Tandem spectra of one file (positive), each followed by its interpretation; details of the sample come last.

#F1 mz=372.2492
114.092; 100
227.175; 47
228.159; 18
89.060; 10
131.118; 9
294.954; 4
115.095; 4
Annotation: Fragments with one fitting formula: 131.118 C6H15N2O+, 114.092 C6H12NO+, 89.060 C4H9O2+. No confident formula. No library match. Retention 94 s.

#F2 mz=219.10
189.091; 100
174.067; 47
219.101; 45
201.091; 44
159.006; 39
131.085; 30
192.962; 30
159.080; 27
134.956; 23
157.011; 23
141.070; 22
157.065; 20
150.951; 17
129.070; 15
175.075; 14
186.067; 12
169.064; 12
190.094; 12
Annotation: Fragments with one fitting formula: 141.070 C11H9+, 131.085 C10H11+, 129.070 C10H9+. No confident formula. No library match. Retention 94 s.

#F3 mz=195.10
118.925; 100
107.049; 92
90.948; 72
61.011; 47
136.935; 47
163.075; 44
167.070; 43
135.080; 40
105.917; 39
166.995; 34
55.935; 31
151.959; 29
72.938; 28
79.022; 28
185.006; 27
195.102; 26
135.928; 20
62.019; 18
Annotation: Fragments with one fitting formula: 135.080 C9H11O+, 107.049 C7H7O+. No confident formula. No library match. Retention 95 s.

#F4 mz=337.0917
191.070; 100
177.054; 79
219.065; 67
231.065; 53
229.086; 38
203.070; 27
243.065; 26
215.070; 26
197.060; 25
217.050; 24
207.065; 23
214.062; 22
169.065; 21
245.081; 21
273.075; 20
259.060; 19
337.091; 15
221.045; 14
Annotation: No confident formula. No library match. Retention 95 s.

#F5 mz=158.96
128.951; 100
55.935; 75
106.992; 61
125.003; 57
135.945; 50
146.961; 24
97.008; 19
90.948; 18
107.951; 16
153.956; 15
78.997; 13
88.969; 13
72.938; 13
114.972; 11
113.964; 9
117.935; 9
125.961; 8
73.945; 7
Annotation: Likely inorganic or metal-containing ion. Retention 97 s.

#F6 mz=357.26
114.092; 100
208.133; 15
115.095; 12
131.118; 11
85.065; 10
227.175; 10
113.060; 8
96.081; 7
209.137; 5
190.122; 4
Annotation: Fragments with one fitting formula: 131.118 C6H15N2O+, 114.092 C6H12NO+, 113.060 C6H9O2+, 96.081 C6H10N+, 85.065 C5H9O+. No confident formula. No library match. Retention 97 s.

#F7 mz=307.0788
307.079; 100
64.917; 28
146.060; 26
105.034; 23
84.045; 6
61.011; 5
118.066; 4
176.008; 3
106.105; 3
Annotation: Fragments with one fitting formula: 146.060 C9H8NO+, 84.045 C4H6NO+. No confident formula. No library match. Retention 97 s.

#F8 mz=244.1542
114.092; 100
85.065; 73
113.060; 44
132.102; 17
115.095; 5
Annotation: Fragments with one fitting formula: 132.102 C6H14NO2+, 114.092 C6H12NO+, 113.060 C6H9O2+, 85.065 C5H9O+. No confident formula. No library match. Retention 98 s.

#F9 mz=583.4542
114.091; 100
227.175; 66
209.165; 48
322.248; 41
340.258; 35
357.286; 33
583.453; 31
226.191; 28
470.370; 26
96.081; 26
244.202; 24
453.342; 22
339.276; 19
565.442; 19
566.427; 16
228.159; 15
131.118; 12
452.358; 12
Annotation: Fragments with one fitting formula: 131.118 C6H15N2O+, 114.091 C6H12NO+, 96.081 C6H10N+. No confident formula. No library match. Retention 98 s.

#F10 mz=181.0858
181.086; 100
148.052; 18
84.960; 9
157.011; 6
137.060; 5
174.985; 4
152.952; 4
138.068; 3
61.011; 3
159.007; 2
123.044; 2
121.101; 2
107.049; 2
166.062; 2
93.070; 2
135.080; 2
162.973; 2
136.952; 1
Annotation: Fragments with one fitting formula: 135.080 C9H11O+, 123.044 C7H7O2+, 107.049 C7H7O+, 93.070 C7H9+. No confident formula. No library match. Retention 99 s.

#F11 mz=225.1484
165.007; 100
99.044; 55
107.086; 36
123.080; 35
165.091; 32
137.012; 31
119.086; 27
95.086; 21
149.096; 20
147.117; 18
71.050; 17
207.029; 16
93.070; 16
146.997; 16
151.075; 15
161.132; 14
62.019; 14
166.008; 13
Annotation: Fragments with one fitting formula: 161.132 C12H17+, 149.096 C10H13O+, 147.117 C11H15+, 123.080 C8H11O+, 119.086 C9H11+, 107.086 C8H11+, 99.044 C5H7O2+, 95.086 C7H11+, 93.070 C7H9+. No confident formula. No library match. Retention 99 s.

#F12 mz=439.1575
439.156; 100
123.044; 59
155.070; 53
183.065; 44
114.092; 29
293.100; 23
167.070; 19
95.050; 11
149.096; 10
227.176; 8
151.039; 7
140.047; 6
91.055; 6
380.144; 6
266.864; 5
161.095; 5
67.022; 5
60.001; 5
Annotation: Fragments with one fitting formula: 155.070 C8H11O3+, 151.039 C8H7O3+, 149.096 C10H13O+, 123.044 C7H7O2+, 114.092 C6H12NO+, 95.050 C6H7O+. No confident formula. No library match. Retention 100 s.

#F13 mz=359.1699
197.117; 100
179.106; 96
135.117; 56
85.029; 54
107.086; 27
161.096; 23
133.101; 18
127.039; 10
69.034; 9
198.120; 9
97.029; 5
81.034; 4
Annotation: Fragments with one fitting formula: 161.096 C11H13O+, 135.117 C10H15+, 133.101 C10H13+, 127.039 C6H7O3+, 107.086 C8H11+, 97.029 C5H5O2+, 85.029 C4H5O2+, 69.034 C4H5O+. No confident formula. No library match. Retention 101 s.

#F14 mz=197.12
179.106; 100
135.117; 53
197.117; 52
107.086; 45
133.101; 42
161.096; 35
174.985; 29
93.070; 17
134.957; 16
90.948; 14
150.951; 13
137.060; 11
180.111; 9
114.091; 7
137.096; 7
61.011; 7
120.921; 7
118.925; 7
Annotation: No confident formula. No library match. Retention 101 s.

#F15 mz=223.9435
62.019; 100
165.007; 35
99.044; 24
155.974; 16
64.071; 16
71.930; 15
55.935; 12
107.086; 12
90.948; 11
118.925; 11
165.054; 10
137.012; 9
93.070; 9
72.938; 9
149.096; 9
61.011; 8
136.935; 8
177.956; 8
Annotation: Likely inorganic or metal-containing ion. A better scan would help confirm this. Retention 101 s.

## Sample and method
Organism: Euphorbiaceae
Acquired on: Q-Exactive Plus
Study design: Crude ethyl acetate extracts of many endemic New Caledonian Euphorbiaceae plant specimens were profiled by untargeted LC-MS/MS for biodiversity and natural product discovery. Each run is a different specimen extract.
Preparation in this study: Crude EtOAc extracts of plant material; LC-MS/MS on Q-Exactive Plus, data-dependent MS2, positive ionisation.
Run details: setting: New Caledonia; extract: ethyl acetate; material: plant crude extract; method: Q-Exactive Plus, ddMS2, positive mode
Study: New Caledonian Euphorbiaceae part2
